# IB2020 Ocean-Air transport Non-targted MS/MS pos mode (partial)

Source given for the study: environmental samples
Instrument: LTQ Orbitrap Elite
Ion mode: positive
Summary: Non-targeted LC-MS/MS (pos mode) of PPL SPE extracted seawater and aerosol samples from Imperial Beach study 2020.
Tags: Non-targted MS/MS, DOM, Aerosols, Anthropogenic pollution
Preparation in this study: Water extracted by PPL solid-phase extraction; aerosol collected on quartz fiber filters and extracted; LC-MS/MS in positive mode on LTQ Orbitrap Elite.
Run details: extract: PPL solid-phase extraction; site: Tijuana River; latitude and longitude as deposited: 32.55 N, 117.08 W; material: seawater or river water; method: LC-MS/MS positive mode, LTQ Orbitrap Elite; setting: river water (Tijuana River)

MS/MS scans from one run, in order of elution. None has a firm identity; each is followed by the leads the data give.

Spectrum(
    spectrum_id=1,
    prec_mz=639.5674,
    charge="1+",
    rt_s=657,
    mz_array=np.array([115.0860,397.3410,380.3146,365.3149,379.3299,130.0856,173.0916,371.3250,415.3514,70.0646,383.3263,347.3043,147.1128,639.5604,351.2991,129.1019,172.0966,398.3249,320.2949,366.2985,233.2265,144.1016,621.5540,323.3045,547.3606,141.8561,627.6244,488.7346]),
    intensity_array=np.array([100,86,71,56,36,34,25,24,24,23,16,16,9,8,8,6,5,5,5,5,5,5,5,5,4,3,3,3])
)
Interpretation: [M+H]+ of C38H74N2O5; a weak lead is 5-amino-2-(7-icosanoyloxytridecanoylamino)pentanoic acid, CCCCCCCCCCCCCCCCCCCC(=O)OC(CCCCCC)CCCCCC(=O)NC(CCCN)C(=O)O or something close to it. Likely class: Carboxylic acids and derivatives. (p = 0.52)

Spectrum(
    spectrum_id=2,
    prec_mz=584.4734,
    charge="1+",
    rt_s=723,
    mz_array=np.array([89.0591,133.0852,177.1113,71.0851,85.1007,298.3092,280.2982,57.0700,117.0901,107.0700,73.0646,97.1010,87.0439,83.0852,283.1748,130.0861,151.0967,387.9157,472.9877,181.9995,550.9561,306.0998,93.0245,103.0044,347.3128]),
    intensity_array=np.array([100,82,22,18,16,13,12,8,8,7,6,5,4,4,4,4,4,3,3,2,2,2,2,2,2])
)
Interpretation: [M+NH4]+ of C30H62O9; a weak lead is CCCCCCCCCCCCCCOCCOCCOCCOCCOCCOCCOCCOCCO or something close to it. Likely class: Organooxygen compounds. (p = 0.53).
Structure candidates for C30H62O9 [M+NH4]+, most likely first: CCCCCCCCCCCCCCOCCOCCOCCOCCOCCOCCOCCOCCO, p=0.35; something else, p=0.65

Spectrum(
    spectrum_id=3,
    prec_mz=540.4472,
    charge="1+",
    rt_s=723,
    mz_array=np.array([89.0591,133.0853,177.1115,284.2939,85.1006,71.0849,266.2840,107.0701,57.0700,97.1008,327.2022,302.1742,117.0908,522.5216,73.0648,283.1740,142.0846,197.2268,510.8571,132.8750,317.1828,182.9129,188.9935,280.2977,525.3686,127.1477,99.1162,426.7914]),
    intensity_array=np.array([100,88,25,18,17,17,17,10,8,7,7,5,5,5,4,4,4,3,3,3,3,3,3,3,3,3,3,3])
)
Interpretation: [M+NH4]+ of C28H58O8; a weak lead is CCCCCCCCCCCCCCOCCOCCOCCOCCOCCOCCOCCO or something close to it. Likely class: Organooxygen compounds. (p = 0.52).
Structure candidates for C28H58O8 [M+NH4]+, most likely first: CCCCCCCCCCCCCCOCCOCCOCCOCCOCCOCCOCCO, p=0.32; something else, p=0.68

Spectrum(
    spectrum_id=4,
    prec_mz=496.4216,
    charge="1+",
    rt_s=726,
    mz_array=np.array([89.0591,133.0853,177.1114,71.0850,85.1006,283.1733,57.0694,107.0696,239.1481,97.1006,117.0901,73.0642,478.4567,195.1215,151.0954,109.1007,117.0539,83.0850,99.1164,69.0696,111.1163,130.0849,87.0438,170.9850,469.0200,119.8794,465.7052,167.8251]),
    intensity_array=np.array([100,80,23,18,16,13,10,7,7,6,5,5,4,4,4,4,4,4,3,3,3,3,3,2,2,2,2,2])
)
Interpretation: [M+NH4]+ of C26H54O7; a weak lead is 3,6,9,12,15,18-Hexaoxadotriacontan-1-ol, CCCCCCCCCCCCCCOCCOCCOCCOCCOCCOCCO or something close to it. Likely class: Organooxygen compounds. (p = 0.52).
Structure candidates for C26H54O7 [M+NH4]+, most likely first: 3,6,9,12,15,18-Hexaoxadotriacontan-1-ol, CCCCCCCCCCCCCCOCCOCCOCCOCCOCCOCCO, p=0.37; something else, p=0.63

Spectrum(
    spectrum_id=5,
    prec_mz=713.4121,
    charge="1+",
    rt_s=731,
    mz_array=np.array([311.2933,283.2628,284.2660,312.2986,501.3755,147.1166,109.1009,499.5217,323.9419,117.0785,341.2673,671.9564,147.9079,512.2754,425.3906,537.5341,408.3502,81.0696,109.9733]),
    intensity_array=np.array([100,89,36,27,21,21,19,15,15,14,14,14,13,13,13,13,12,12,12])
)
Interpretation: Small ions: 147.1166 C11H15+, 109.1009 C8H13+, 81.0696 C6H9+. Formula: undetermined. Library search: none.

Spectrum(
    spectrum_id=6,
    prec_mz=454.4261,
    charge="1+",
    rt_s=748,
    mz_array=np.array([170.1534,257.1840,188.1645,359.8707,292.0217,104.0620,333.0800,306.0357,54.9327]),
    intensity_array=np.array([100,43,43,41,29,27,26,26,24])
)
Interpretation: Tentative composition C28H56NO3+.

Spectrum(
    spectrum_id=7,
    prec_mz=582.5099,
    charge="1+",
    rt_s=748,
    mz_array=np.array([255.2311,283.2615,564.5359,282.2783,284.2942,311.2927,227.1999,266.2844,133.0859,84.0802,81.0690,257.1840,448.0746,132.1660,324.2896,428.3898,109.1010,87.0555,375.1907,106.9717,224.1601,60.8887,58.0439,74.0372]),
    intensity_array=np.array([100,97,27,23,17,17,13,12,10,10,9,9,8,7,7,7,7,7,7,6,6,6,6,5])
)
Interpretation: Tentative composition C35H68NO5+. (p = 0.78)

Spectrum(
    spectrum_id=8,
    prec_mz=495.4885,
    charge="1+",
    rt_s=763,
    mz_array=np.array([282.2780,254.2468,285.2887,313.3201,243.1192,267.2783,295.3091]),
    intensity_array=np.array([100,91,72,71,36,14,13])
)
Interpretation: Ion C31H63N2O2+, likely [M+H]+ of C31H62N2O2; structure open. Likely class: Fatty Acyls. (p = 0.90).
Structure candidates for C31H62N2O2 [M+H]+, most likely first: CCCCCCCCCCCCCC(=O)N(C)CCCN(C)C(=O)CCCCCCCCCCC (in silico), p=0.16; something else, p=0.84
